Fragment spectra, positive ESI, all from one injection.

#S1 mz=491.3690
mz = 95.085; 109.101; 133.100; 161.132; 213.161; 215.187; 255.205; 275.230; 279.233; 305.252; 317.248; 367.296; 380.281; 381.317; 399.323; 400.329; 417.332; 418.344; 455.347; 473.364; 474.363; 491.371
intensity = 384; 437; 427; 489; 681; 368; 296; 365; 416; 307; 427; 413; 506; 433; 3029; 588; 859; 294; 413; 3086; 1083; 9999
Precursor loses 2 H2O to 455.347. Fragments with one fitting formula: 161.132 C12H17+, 109.101 C8H13+. No confident formula. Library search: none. Observed at 370 s.

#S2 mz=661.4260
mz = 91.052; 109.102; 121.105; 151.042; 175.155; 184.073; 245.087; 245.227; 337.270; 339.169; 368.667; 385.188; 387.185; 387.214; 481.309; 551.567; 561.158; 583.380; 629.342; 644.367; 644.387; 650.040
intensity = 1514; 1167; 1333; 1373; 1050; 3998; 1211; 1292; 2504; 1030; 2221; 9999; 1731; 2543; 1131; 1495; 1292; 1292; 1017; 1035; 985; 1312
Precursor loses C6H6 to 583.380. Fragments with one fitting formula: 109.102 C8H13+. No confident formula. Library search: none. Observed at 375 s.

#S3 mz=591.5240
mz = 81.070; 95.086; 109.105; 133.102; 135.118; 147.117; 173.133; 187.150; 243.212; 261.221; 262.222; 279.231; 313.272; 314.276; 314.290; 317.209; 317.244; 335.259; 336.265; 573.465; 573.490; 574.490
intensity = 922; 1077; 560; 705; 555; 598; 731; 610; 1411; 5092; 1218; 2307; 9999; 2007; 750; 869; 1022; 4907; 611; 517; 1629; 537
Fragments with one fitting formula: 173.133 C13H17+, 147.117 C11H15+, 133.102 C10H13+, 95.086 C7H11+, 81.070 C6H9+. No confident formula. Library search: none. Observed at 377 s.

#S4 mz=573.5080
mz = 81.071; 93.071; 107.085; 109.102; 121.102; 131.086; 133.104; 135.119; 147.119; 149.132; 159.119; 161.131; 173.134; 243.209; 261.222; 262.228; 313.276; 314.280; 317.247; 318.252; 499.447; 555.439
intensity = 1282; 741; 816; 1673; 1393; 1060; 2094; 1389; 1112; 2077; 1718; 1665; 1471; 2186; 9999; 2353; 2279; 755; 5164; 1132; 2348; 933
Fragments with one fitting formula: 149.132 C11H17+, 131.086 C10H11+, 121.102 C9H13+, 109.102 C8H13+, 93.071 C7H9+. No confident formula. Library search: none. Observed at 380 s.

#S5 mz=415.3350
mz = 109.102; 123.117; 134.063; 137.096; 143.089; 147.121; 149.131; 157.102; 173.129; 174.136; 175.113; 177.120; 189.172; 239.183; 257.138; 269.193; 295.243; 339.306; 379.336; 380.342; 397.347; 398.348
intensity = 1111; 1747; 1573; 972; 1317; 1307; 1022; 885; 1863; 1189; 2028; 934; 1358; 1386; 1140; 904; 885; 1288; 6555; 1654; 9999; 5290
Fragments with one fitting formula: 173.129 C8H17N2O2+, 157.102 C12H13+, 123.117 C9H15+. No confident formula. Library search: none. Observed at 383 s.

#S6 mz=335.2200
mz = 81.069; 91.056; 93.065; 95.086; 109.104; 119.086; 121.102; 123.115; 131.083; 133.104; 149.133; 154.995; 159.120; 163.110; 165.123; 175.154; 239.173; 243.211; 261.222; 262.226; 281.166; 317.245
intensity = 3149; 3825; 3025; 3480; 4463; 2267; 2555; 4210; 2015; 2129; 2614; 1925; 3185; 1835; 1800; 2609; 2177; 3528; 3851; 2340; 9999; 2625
Ion formula probably C18H32NaO4+. The call may need more than this one scan. Observed at 384 s.

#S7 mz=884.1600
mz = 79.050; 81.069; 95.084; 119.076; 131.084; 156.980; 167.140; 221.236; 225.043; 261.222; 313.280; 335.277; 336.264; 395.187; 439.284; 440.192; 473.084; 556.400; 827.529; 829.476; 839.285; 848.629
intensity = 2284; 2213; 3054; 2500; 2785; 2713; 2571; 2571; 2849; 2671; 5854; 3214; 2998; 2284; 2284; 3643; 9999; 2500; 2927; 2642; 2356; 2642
Fragments with one fitting formula: 81.069 C6H9+. No confident formula. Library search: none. Observed at 385 s.

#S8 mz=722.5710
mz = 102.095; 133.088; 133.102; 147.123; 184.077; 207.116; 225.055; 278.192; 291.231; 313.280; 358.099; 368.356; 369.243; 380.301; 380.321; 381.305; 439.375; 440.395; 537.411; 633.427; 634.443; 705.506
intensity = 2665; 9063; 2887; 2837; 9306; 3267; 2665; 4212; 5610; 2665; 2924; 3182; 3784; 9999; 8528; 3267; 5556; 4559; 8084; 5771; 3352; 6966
Ion formula probably C39H81NO8P+. Observed at 385 s.

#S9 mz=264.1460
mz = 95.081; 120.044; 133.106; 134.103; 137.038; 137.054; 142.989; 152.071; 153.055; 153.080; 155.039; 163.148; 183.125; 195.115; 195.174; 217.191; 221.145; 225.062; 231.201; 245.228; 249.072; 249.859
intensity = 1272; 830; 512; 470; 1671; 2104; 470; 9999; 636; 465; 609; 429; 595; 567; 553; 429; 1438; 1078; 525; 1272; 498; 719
No confident formula. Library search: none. Observed at 390 s.

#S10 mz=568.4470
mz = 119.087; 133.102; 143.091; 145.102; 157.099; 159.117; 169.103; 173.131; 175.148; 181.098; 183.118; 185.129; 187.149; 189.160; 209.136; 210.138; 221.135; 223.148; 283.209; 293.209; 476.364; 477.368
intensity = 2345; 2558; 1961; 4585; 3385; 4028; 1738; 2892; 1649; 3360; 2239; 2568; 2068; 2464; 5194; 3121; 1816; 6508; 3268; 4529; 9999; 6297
Fragments with one fitting formula: 159.117 C12H15+, 145.102 C11H13+, 133.102 C10H13+, 119.087 C9H11+. No confident formula. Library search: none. Observed at 397 s.

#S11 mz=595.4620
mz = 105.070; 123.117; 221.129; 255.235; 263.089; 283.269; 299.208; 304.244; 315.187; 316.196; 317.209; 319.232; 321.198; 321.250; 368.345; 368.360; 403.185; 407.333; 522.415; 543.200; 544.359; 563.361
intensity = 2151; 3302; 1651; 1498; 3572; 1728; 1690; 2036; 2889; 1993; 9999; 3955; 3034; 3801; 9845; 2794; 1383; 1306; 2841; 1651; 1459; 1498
Fragments with one fitting formula: 123.117 C9H15+, 105.070 C8H9+. No confident formula. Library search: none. Observed at 399 s.

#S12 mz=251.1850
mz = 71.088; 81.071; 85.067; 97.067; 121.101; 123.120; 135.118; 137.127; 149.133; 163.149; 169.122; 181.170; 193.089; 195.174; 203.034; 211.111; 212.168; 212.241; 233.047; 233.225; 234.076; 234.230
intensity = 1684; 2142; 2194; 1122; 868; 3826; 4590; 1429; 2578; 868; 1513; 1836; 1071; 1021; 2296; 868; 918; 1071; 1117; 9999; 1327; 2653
Fragments with one fitting formula: 163.149 C12H19+, 149.133 C11H17+. No confident formula. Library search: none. Observed at 403 s.

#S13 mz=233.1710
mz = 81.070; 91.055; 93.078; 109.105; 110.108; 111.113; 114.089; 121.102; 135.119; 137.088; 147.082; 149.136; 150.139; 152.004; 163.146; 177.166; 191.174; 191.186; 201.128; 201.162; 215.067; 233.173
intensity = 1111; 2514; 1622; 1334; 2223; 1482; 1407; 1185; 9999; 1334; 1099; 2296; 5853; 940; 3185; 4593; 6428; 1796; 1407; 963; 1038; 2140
No confident formula. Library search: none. Observed at 403 s.

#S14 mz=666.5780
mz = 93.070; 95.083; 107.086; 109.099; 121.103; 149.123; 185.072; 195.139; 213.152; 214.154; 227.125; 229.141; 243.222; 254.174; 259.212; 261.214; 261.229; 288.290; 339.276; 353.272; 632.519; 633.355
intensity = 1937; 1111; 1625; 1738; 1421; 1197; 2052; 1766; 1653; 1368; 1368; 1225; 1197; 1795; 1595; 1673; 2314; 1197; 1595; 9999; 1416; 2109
Fragments with one fitting formula: 107.086 C8H11+, 93.070 C7H9+. No confident formula. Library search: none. Observed at 403 s.

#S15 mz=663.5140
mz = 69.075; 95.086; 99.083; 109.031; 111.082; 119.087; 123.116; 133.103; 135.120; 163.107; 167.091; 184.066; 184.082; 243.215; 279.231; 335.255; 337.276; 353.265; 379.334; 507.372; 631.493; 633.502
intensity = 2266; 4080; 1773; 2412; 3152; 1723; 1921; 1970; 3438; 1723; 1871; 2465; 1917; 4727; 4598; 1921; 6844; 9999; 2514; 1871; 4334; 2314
Precursor loses CH2O to 633.502. Fragments with one fitting formula: 95.086 C7H11+. No confident formula. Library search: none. Observed at 403 s.

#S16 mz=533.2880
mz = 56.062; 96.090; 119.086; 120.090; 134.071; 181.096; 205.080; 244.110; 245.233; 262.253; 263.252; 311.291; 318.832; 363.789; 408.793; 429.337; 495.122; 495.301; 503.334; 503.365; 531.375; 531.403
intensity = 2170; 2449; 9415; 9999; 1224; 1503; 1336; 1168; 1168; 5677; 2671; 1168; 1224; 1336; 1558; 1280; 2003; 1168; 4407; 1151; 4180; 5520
Fragments with one fitting formula: 134.071 C7H8N3+, 119.086 C9H11+. No confident formula. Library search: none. Observed at 406 s.

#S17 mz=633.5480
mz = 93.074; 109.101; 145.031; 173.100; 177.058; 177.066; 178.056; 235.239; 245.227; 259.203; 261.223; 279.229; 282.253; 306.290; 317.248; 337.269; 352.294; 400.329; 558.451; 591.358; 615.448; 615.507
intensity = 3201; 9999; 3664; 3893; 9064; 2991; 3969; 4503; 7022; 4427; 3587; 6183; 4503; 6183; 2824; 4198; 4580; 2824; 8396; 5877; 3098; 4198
Fragments with one fitting formula: 109.101 C8H13+. No confident formula. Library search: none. Observed at 407 s.

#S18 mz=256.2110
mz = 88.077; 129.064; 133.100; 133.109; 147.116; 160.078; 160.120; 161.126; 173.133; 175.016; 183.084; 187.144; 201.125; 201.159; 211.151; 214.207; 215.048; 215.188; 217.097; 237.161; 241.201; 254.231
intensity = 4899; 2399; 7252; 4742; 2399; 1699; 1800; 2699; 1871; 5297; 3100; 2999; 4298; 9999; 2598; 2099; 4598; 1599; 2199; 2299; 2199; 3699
No confident formula. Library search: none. Observed at 408 s.

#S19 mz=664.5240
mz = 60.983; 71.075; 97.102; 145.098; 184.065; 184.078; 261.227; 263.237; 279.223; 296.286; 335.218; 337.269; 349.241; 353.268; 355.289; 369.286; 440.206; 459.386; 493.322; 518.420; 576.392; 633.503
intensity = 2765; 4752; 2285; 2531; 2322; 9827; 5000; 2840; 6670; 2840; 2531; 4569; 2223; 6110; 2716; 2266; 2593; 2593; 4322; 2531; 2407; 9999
Fragments with one fitting formula: 145.098 C6H13N2O2+, 97.102 C7H13+. No confident formula. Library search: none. Observed at 410 s.

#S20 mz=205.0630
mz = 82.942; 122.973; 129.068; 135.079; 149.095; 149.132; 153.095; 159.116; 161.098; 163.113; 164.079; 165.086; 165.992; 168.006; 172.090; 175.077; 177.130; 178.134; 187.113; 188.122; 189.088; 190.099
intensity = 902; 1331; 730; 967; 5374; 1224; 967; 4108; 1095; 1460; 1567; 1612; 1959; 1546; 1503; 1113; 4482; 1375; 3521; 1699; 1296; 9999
No confident formula. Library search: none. Observed at 416 s.

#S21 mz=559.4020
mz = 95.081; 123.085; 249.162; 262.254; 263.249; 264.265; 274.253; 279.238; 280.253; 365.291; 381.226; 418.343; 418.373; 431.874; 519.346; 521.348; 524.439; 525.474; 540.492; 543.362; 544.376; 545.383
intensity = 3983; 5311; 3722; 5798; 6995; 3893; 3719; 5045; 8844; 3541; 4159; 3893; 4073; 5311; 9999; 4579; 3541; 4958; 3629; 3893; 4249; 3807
No confident formula. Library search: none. Observed at 423 s.

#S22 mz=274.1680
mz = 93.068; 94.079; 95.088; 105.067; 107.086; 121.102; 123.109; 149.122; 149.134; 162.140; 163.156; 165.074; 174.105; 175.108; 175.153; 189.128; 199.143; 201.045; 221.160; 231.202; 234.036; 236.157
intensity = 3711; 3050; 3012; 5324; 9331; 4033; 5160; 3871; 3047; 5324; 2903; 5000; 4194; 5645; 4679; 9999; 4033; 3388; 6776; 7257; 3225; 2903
Fragments with one fitting formula: 121.102 C9H13+, 107.086 C8H11+. No confident formula. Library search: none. Observed at 426 s.

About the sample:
Organism or sample type: Lecanicillium psalliotae
Acquired on: Xevo TQ MS
Study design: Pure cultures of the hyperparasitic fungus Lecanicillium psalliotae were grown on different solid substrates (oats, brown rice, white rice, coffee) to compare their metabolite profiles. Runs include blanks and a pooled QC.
Run details: medium: brown rice; strain: H35
Data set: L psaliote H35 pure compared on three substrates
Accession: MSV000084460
